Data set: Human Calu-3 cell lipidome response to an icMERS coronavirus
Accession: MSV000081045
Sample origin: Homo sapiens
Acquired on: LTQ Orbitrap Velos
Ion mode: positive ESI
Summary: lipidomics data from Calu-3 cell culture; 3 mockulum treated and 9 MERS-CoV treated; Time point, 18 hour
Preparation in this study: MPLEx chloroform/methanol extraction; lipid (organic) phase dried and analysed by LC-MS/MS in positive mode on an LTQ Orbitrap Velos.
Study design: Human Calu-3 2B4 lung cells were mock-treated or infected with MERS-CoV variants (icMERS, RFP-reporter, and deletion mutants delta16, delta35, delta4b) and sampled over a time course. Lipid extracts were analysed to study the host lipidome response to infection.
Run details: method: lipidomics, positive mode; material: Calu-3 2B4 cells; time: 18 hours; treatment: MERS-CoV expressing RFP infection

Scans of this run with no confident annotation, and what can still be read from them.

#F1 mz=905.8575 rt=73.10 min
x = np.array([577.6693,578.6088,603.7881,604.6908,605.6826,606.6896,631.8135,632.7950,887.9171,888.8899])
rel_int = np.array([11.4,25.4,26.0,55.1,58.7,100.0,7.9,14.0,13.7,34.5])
assignment = ["","","","","","C42H88N+","","","",""]
Result: Tentative composition C57H113N2O5+. This scan alone may not settle the call. Confidence 0.73.

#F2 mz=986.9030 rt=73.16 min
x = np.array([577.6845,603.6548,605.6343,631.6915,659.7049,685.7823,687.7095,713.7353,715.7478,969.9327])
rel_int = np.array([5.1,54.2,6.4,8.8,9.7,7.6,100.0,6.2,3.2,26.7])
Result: Ion formula C63H120NO6+; adduct and structure open. This scan alone may not settle the call.

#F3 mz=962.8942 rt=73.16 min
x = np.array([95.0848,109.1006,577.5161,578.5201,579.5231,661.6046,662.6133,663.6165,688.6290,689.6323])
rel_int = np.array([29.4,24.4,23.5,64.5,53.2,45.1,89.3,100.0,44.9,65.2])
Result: Tentative composition C61H118NO6+. The selected precursor is its M+2 isotope peak.

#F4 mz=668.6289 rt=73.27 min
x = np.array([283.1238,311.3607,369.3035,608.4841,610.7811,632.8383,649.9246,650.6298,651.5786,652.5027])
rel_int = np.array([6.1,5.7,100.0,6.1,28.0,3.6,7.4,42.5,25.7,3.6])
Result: Ion formula C45H82NO2+; adduct and structure open. This scan alone may not settle the call.

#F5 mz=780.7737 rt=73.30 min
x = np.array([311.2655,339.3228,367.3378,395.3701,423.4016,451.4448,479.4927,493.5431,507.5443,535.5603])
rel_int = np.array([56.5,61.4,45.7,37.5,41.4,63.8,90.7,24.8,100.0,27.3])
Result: Tentative composition C50H102NO4+. This scan alone may not settle the call.

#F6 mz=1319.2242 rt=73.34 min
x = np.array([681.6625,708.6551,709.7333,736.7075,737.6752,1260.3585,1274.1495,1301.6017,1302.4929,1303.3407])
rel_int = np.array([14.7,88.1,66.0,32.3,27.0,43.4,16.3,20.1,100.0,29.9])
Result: Tentative composition C90H160NO4+. Another ion of the same compound would help confirm this. Some main peaks are unassigned, so the spectrum may be mixed.

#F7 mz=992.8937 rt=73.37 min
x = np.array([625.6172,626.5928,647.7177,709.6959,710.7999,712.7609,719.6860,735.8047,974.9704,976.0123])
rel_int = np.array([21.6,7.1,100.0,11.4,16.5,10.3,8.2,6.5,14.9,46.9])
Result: Tentative composition C65H118NO5+. This scan alone may not settle the call.

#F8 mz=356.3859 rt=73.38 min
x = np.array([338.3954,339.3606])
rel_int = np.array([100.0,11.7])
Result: Tentative composition C23H50NO+. Some main peaks are unassigned, so the spectrum may be mixed.

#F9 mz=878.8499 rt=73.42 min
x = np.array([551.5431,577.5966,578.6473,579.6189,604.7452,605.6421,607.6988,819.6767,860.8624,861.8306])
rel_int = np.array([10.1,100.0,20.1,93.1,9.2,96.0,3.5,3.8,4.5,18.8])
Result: Tentative composition C56H112NO5+. This scan alone may not settle the call.

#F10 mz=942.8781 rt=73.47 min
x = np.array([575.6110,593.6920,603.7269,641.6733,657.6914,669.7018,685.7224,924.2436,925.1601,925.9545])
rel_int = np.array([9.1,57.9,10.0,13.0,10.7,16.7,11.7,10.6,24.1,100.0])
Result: Tentative composition C61H116NO5+. This scan alone may not settle the call.

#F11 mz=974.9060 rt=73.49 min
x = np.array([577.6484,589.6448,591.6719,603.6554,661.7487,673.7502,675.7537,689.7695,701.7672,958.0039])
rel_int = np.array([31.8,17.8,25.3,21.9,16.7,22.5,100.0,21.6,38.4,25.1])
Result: Tentative composition C62H120NO6+. This scan alone may not settle the call.

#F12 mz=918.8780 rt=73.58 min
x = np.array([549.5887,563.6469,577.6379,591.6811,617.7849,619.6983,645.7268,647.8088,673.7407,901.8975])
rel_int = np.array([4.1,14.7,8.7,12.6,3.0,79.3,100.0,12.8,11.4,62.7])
assignment = ["","C40H83+","","","","","C46H93+","","",""]
Result: Tentative composition C59H116NO5+. Confidence 0.79.

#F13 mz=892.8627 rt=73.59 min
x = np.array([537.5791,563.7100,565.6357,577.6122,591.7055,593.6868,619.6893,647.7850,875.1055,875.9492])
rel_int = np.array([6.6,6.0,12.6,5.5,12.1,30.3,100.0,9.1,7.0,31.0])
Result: Tentative composition C57H114NO5+. This scan alone may not settle the call.

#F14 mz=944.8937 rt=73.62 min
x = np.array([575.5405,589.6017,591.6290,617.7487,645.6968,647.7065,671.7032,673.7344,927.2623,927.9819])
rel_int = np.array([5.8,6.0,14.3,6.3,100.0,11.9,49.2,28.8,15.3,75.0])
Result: Tentative composition C61H118NO5+. This scan alone may not settle the call.

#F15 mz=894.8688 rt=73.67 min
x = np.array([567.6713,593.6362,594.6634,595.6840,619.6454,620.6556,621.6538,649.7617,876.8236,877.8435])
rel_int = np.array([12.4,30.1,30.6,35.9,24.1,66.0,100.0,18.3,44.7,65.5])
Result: Tentative composition C57H114NO5+. The selected precursor is its M+2 isotope peak.

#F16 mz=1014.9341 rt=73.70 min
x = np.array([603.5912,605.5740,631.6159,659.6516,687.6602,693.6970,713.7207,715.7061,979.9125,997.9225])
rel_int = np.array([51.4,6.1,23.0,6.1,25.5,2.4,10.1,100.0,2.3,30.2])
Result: Ion formula C65H124NO6+; adduct and structure open. This scan alone may not settle the call.

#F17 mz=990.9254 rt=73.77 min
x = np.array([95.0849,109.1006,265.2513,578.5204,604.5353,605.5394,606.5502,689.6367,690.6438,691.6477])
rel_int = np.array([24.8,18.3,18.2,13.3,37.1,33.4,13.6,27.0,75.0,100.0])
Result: Tentative composition C63H122NO6+. The selected precursor is its M+2 isotope peak.

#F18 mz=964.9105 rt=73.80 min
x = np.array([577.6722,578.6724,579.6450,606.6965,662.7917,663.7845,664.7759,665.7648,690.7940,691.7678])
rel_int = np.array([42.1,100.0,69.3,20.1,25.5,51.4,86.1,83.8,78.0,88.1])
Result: Tentative composition C61H120NO6+. The selected precursor is its M+2 isotope peak.

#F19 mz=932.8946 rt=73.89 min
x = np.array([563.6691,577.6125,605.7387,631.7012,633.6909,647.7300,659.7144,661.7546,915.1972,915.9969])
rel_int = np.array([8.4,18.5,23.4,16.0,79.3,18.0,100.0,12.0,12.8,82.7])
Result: Tentative composition C60H118NO5+. This scan alone may not settle the call.

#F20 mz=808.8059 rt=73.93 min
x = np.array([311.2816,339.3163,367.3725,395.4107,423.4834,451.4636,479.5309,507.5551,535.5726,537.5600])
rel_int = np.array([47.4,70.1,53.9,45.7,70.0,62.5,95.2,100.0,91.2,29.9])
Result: Tentative composition C52H106NO4+. This scan alone may not settle the call.

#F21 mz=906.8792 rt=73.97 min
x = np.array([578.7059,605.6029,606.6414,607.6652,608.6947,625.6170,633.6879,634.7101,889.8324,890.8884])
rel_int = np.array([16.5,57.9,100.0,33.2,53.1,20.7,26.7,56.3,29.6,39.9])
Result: Tentative composition C58H116NO5+. This scan alone may not settle the call.

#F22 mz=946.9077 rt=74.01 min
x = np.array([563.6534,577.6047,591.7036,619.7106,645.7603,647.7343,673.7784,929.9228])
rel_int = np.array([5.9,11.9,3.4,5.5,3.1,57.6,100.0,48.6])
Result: Tentative composition C61H120NO5+. This scan alone may not settle the call.

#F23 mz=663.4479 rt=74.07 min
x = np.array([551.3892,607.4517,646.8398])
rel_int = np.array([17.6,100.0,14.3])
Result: Ion formula C42H64O4P+; adduct and structure open. This scan alone may not settle the call. Some main peaks are unassigned, so the spectrum may be mixed.

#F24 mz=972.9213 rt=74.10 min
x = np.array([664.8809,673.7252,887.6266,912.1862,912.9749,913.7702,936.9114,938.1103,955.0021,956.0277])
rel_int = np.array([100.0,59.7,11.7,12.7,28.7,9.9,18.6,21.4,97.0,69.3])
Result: Tentative composition C63H122NO5+. This scan alone may not settle the call.

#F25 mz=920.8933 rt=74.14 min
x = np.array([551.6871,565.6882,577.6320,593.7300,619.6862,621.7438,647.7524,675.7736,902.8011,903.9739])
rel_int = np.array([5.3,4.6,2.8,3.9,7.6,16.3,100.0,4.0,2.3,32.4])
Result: Tentative composition C59H118NO5+. This scan alone may not settle the call.

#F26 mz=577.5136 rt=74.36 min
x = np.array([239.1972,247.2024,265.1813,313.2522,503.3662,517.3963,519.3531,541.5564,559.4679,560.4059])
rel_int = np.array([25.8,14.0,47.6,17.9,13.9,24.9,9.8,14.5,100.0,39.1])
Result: Ion formula C37H69O4+; adduct and structure open. This scan alone may not settle the call.

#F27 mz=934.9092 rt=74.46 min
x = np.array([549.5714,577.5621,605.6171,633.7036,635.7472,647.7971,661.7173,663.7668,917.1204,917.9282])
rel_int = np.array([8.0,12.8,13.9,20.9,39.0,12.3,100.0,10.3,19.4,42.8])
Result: Tentative composition C60H120NO5+.

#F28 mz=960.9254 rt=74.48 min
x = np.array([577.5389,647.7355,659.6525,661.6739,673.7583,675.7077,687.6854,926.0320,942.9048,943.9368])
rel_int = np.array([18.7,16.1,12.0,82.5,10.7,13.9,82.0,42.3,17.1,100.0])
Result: Tentative composition C62H122NO5+.

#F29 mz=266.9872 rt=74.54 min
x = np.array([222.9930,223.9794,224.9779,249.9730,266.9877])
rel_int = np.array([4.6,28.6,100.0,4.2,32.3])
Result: Reads as inorganic or metal-containing ion. Confidence 0.80.

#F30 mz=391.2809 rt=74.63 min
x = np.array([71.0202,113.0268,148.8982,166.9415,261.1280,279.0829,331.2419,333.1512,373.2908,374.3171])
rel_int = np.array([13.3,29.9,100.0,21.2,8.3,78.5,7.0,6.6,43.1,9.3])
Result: Tentative composition C24H39O4+. Some main peaks are unassigned, so the spectrum may be mixed.
